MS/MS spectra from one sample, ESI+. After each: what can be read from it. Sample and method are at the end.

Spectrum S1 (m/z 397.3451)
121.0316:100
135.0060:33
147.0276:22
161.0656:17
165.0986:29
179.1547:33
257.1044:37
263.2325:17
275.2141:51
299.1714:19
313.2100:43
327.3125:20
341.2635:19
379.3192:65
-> Tentative composition C28H45O+. A better scan would help confirm this. Much of the strong signal is not assigned to this ion. Observed at 1030 s.

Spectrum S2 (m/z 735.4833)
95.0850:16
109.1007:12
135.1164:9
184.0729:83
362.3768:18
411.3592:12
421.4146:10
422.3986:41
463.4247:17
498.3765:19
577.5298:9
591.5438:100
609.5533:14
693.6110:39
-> Fragments with one fitting formula: 135.1164 C10H15+, 109.1007 C8H13+, 95.0850 C7H11+. No confident formula. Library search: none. Observed at 1036 s.

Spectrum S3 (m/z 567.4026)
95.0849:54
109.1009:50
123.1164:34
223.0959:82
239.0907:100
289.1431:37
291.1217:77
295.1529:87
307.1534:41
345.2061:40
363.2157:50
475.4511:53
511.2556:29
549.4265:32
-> Ion C36H55O5+, likely [M+H]+ of C36H54O5; structure open. Likely class: Prenol lipids. Observed at 1028 s.
Peak assignments: 363.2157 C21H31O5+; 345.2061 C21H29O4+; 307.1534 C17H23O5+; 295.1529 C16H23O5+; 291.1217 C16H19O5+; 289.1431 C17H21O4+; 239.0907 C12H15O5+; 223.0959 C12H15O4+; 123.1164 C9H15+; 109.1009 C8H13+; 95.0849 C7H11+

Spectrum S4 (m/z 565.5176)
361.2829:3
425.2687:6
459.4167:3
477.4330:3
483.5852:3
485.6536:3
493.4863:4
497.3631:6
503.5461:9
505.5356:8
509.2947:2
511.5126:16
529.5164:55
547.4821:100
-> Ion formula C36H69O4+; adduct and structure open. A better scan would help confirm this. Much of the strong signal is not assigned to this ion. Observed at 1020 s.

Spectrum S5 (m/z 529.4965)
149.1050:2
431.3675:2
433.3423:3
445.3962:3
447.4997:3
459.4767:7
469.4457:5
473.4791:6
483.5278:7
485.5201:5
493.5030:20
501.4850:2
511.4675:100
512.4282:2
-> Tentative composition C36H65O2+. A better scan would help confirm this. Much of the strong signal is not assigned to this ion. Observed at 1014 s.

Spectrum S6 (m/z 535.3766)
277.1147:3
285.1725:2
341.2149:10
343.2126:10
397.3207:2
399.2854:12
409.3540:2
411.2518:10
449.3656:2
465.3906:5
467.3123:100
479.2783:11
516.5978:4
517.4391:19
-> Tentative composition C35H51O4+. Likely class: Prenol lipids. A better scan would help confirm this. Observed at 1017 s.
Peak assignments: 467.3123 C30H43O4+ (C5H8 lost); 411.2518 C26H35O4+ (C9H16 lost)

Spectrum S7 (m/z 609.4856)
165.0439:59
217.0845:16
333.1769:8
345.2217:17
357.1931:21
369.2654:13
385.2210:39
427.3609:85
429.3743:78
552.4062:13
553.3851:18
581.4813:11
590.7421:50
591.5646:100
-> Tentative composition C40H65O4+. A better scan would help confirm this. Observed at 1036 s.

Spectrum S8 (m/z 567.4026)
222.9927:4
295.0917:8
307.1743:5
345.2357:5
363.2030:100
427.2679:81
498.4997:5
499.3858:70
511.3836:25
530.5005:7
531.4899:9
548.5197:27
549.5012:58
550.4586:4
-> Ion formula C36H55O5+; adduct and structure open. A better scan would help confirm this. Much of the strong signal is not assigned to this ion. Observed at 1028 s.

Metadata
Source given for the study: soil microbial community
Mass spectrometer: LTQ Orbitrap Velos Pro
Time: 0 min after wet-up
Treatment: dry soil, no rewetting
Material: arid grassland soil
Method: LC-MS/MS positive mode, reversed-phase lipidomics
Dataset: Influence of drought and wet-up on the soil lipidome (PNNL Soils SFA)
Keywords: soil lipidomics, drought, wet-up
Accession: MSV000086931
